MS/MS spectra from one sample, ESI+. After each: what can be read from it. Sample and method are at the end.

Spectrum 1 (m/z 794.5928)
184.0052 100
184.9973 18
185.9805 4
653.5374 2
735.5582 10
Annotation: Ion formula probably C46H83NO7P+. What was isolated is the M+2 isotope of that ion. tR 3119 s.

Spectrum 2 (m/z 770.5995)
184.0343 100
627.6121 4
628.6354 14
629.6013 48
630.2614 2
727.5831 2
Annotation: Ion formula probably C44H85NO7P+. Much of the strong signal is not assigned to this ion. tR 3197 s.

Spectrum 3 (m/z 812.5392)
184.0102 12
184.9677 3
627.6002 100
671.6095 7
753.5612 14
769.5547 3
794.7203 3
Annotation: Composition C44H79NO10P+; not identified further. This scan alone may not settle the call. tR 3102 s.

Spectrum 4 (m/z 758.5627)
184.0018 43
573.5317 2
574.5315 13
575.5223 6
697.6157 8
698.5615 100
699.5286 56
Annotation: Ion formula probably C42H81NO8P+. This scan alone may not settle the call. tR 3186 s.
Peak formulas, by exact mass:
- 699.5286 C40H76O7P+ (C2H5NO lost)

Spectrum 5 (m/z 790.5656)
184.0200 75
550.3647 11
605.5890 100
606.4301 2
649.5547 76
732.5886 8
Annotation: Tentatively the lipid PC O-38:7 (C46H80NO7P, [M+H]+). This scan alone may not settle the call. tR 3092 s.
Peak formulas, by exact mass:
- 550.3647 C31H53NO5P+
- 605.5890 C43H75N+•
- 649.5547 C44H73O3+ (C2H8NO4P lost)

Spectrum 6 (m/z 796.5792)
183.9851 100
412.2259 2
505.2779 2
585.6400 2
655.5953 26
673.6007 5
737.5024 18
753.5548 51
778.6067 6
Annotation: Composition C45H83NO8P+; not identified further. This scan alone may not settle the call. Much of the strong signal is not assigned to this ion. tR 3101 s.

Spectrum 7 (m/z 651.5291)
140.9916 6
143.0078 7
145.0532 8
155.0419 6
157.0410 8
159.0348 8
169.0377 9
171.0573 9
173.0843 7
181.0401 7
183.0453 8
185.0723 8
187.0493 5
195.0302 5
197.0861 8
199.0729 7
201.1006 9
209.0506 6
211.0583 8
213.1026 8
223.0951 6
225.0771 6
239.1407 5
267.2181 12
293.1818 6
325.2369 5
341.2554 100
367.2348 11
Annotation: Composition C43H71O4+; not identified further. This scan alone may not settle the call. Much of the strong signal is not assigned to this ion. tR 3212 s.

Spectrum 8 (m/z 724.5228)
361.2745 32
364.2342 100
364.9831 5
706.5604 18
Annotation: C41H75NO7P+; most likely C41H74NO7P as [M+H]+. No structure assigned. Likely class: Glycerophospholipids. This scan alone may not settle the call. tR 3134 s.
Peak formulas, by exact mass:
- 361.2745 C26H35N+•

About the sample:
Organism or sample type: Mus musculus
Instrument: LTQ Orbitrap Velos Pro
Method: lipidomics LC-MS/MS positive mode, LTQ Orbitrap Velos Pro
Material: lung
Time: 7 days
Study: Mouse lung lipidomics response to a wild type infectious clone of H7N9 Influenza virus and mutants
Keywords: omics, lipidomics, H7N9
Repository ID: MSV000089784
